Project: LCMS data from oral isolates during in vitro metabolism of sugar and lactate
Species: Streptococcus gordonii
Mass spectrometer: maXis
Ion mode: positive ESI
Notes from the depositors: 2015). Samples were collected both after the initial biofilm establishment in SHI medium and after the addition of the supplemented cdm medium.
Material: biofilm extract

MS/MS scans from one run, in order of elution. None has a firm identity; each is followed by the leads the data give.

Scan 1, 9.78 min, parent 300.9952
trace [<5%]: 108.0029	121.0151	267.0033	268.0094
minor [5-20%]: 135.0128	138.9681	167.9726
major [20-50%]: 166.9861
dominant [>50%]: 165.9777 [C7H4NS2+]	300.9923 [precursor]
What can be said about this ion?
Ion C14H9N2S3+, likely [M+H]+ of C14H8N2S3; structure open. This scan alone may not settle the call. Estimated probability 0.80.

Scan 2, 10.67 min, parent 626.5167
minor [5-20%]: 323.2769	324.2812	325.2139 [C22H29O2+]	326.2123 [C21H28NO2+]	329.2376	624.0296
major [20-50%]: 322.2698 [C20H36NO2+]	328.2312	623.0281
dominant [>50%]: 327.2293 [C22H31O2+]
Best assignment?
Best ion formula, uncertain: C40H68NO4+. Another ion of the same compound would help confirm this. Estimated probability 0.56.

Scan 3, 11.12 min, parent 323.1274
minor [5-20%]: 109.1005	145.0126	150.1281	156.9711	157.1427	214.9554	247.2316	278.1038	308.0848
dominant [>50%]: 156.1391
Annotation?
Precursor loses CH3NO to 278.1038. Small ions: 150.1281 C10H16N+.

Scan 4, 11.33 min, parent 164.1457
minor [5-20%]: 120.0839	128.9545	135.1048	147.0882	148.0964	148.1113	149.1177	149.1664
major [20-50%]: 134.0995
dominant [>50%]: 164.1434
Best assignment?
Composition C11H18N+; not identified further. This scan alone may not settle the call.

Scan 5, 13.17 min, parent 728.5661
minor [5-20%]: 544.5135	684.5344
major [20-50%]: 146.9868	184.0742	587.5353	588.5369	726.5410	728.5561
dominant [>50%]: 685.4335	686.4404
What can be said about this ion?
Best ion formula, uncertain: C41H79NO7P+. This scan alone may not settle the call.

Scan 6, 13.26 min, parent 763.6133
minor [5-20%]: 184.0724	217.1052	226.9499	281.1767 [C16H25O4+]	360.3225	361.3298 [C21H45O4+]	395.3052	428.3040
major [20-50%]: 394.3033
dominant [>50%]: 393.2972
Identity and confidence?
Composition C44H84NaO8+; not identified further. This scan alone may not settle the call. Estimated probability 0.91.
Chance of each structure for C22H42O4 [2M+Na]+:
- Di(2-ethylhexyl) adipate, CCCCC(CC)COC(=O)CCCCC(=O)OCC(CC)CCCC: 0.30
- Dioctyl adipate, CCCCCCCCOC(=O)CCCCC(=O)OCCCCCCCC: 0.07
- other: 0.63

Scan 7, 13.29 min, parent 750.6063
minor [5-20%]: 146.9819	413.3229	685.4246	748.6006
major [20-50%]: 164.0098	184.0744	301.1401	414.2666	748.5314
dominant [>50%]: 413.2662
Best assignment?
Tentative formulas, best first: C48H80NO5+ 0.19.

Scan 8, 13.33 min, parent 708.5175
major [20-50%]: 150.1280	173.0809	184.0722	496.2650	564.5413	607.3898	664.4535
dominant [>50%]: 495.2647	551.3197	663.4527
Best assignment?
Precursor loses C2H7N to 663.4527. Small ions: 150.1280 C10H16N+.

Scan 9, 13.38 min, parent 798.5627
trace [<5%]: 185.0779	341.3102	781.6127
minor [5-20%]: 121.0936	134.0989	137.1164	189.0261	217.1103
major [20-50%]: 184.0728 [C5H15NO4P+]
dominant [>50%]: 136.1122 [C9H14N+]
What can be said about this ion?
Best ion formula, uncertain: C44H81NO9P+. Estimated probability 0.57.

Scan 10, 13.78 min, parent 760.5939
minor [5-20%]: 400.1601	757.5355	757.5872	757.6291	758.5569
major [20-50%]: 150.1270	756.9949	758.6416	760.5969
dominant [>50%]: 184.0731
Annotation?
Best ion formula, uncertain: C42H83NO8P+. This scan alone may not settle the call.

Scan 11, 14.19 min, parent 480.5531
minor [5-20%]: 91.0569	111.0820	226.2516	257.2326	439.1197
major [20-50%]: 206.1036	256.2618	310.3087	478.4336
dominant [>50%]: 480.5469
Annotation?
Small ions: 111.0820 C7H11O+.

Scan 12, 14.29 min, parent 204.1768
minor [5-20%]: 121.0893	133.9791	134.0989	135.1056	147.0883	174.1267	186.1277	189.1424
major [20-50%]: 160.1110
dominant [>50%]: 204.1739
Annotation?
Best ion formula, uncertain: C14H22N+. This scan alone may not settle the call.
